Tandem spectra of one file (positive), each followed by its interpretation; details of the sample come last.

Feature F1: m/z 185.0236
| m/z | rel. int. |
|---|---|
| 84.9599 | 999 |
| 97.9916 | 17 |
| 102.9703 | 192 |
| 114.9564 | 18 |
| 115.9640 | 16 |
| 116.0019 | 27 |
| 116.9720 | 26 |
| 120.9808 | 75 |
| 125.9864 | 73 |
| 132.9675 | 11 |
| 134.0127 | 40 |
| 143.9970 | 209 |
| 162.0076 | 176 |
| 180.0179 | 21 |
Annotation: Reads as calcium adduct ion (CaC5H9N2O3+). Confidence 0.93. tR 467 s.

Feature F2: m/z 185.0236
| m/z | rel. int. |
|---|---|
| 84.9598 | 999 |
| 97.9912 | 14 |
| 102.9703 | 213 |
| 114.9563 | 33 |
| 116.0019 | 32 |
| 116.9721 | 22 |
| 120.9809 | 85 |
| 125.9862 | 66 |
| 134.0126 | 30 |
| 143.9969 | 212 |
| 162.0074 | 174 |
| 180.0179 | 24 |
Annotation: Reads as calcium adduct ion (CaC5H9N2O3+). Confidence 0.93. tR 472 s.

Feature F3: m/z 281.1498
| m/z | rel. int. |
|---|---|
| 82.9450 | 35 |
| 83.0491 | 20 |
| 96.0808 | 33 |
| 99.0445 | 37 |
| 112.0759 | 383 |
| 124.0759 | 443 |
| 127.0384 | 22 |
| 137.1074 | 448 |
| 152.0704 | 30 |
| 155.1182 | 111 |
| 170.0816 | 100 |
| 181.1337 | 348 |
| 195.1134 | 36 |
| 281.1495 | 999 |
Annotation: Tentative formulas, best first: C14H21N2O4+ (score 0.82, explains 96%). If right, neutral C14H20N2O4, [M+H]+. Under C14H21N2O4+: fragments: 195.1134 C10H15N2O2+, 181.1337 C10H17N2O+, 170.0816 C8H12NO3+, 155.1182 C8H15N2O+, 152.0704 C8H10NO2+, 137.1074 C8H13N2+, 127.0384 C6H7O3+, 124.0759 C7H10NO+, 112.0759 C6H10NO+, 99.0445 C5H7O2+, 96.0808 C6H10N+, 83.0491 C5H7O+. tR 473 s.

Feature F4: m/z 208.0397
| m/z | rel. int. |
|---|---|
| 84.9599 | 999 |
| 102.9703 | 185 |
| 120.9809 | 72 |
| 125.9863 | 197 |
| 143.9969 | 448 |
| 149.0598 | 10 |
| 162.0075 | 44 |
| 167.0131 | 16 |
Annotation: Reads as calcium adduct ion (CaC7H10N3O2+). Confidence 0.80. tR 473 s.

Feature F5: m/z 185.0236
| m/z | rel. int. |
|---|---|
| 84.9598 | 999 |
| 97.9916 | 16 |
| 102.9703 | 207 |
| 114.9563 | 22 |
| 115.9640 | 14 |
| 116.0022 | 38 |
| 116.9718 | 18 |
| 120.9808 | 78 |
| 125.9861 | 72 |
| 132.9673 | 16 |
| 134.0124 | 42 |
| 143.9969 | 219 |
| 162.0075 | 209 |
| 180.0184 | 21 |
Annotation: Reads as calcium adduct ion (CaC5H9N2O3+). Confidence 0.93. tR 478 s.

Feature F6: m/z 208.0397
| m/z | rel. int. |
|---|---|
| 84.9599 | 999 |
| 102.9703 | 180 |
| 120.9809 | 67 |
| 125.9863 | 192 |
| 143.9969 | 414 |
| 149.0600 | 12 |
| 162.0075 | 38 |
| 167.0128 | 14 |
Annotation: Reads as calcium adduct ion (CaC7H10N3O2+). Confidence 0.80. tR 478 s.

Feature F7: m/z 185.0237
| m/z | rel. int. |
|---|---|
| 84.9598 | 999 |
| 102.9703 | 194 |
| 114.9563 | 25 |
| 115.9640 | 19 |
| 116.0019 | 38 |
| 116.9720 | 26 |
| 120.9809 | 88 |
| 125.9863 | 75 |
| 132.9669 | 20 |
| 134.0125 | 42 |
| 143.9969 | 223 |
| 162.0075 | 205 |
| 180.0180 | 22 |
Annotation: Reads as calcium adduct ion (CaC5H9N2O3+). Confidence 0.93. tR 483 s.

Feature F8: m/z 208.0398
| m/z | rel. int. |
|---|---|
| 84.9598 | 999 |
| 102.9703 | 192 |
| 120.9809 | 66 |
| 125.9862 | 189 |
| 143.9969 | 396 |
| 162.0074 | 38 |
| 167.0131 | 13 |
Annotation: Reads as calcium adduct ion (CaC7H10N3O2+). Confidence 0.80. tR 484 s.

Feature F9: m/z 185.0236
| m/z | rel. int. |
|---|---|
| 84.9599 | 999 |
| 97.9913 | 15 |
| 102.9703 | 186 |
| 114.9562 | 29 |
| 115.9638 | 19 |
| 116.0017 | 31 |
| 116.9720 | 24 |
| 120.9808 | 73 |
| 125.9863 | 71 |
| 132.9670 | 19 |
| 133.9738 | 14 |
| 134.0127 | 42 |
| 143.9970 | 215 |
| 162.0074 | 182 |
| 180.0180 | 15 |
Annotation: Reads as calcium adduct ion (CaC5H9N2O3+). Confidence 0.93. tR 488 s.

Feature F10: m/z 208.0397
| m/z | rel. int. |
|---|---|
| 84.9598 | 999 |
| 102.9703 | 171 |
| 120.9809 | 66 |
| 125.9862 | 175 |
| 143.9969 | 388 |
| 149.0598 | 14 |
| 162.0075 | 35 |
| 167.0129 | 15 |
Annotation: Reads as calcium adduct ion (CaC7H10N3O2+). Confidence 0.80. tR 489 s.

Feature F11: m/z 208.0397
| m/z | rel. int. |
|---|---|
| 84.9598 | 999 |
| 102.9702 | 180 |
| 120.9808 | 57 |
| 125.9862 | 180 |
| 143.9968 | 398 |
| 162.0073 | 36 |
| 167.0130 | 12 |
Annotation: Reads as calcium adduct ion (CaC7H10N3O2+). Confidence 0.80. tR 494 s.

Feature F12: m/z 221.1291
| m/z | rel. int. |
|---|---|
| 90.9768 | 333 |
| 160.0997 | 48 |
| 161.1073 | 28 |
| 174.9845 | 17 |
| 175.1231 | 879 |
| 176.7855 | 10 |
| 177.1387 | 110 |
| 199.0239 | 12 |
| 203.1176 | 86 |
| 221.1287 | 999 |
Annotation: C12H17N2O2+; most likely C12H16N2O2 as [M+H]+. No structure assigned. Confidence 0.86. tR 496 s.
Annotated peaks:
  175.1231 C11H15N2+ (loss of CH2O2)
  177.1387 C11H17N2+ (loss of CO2)
  203.1176 C12H15N2O+ (loss of H2O)
  221.1287 C12H17N2O2+ (precursor)

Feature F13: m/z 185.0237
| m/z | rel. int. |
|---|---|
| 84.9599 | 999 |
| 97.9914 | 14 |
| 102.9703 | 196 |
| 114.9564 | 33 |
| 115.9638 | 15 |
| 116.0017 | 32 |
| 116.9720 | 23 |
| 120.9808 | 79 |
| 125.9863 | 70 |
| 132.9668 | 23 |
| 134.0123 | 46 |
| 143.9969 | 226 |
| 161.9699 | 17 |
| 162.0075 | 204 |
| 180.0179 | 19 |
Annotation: Reads as calcium adduct ion (CaC5H9N2O3+). Confidence 0.93. tR 498 s.

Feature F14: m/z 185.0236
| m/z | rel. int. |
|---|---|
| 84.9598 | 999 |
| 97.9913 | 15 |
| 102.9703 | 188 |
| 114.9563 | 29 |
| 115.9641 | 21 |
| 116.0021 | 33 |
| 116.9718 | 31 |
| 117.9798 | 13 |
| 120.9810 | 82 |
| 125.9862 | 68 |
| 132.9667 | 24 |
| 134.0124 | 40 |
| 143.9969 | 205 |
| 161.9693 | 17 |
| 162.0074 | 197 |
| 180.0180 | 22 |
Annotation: Reads as calcium adduct ion (CaC5H9N2O3+). Confidence 0.93. tR 503 s.

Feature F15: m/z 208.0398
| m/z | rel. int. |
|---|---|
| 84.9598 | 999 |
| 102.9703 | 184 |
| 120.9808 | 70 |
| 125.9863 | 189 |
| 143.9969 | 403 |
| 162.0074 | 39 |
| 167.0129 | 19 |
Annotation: Reads as calcium adduct ion (CaC7H10N3O2+). Confidence 0.80. tR 504 s.

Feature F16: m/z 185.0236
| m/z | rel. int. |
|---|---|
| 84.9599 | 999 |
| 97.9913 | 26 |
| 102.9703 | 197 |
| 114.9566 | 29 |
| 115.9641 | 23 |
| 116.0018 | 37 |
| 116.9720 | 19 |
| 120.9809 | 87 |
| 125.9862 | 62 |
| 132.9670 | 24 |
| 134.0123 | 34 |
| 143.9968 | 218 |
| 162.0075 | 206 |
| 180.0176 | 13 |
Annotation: Reads as calcium adduct ion (CaC5H9N2O3+). Confidence 0.93. tR 509 s.

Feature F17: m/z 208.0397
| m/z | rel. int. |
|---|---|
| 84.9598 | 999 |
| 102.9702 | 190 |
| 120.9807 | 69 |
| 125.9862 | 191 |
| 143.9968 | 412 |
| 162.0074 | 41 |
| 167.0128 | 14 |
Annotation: Reads as calcium adduct ion (CaC7H10N3O2+). Confidence 0.80. tR 509 s.

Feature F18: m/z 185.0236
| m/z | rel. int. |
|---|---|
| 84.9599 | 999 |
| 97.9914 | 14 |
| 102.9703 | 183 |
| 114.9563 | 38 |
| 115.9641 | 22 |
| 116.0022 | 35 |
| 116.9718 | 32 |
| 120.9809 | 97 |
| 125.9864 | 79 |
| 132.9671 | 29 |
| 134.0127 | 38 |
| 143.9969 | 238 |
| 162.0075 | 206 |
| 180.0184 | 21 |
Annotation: Reads as calcium adduct ion (CaC5H9N2O3+). Confidence 0.93. tR 514 s.

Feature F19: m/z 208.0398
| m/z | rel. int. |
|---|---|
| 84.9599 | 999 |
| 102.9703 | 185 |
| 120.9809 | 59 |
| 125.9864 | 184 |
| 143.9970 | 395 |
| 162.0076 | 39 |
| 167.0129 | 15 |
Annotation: Reads as calcium adduct ion (CaC7H10N3O2+). Confidence 0.80. tR 515 s.

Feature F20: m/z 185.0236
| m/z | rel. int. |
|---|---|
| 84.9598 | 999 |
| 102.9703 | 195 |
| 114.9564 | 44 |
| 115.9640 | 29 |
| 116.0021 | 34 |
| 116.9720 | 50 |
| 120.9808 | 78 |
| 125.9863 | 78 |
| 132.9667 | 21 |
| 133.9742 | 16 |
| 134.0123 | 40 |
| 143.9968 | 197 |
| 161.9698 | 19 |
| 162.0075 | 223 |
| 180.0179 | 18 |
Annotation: Reads as calcium adduct ion (CaC5H9N2O3+). Confidence 0.93. tR 519 s.

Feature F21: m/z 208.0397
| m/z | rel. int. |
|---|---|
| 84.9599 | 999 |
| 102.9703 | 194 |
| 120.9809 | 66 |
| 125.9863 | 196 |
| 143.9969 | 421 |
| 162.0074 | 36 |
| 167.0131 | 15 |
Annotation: Reads as calcium adduct ion (CaC7H10N3O2+). Confidence 0.80. tR 520 s.

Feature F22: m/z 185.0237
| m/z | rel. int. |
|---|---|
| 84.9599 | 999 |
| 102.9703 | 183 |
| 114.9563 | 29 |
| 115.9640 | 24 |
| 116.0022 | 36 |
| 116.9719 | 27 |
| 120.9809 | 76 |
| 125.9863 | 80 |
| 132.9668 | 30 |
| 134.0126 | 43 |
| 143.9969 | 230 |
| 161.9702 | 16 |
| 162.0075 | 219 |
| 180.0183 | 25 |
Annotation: Reads as calcium adduct ion (CaC5H9N2O3+). Confidence 0.93. tR 524 s.

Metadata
Source: Serratia plymuthica
MS platform: Q-Exactive
Preparation in this study: Extracts from PDA agar plates; untargeted LC-MS/MS on a Q-Exactive.
Treatment: monoculture
Medium: PDA agar
Data set: Fusarium - Serratia Interaction
MassIVE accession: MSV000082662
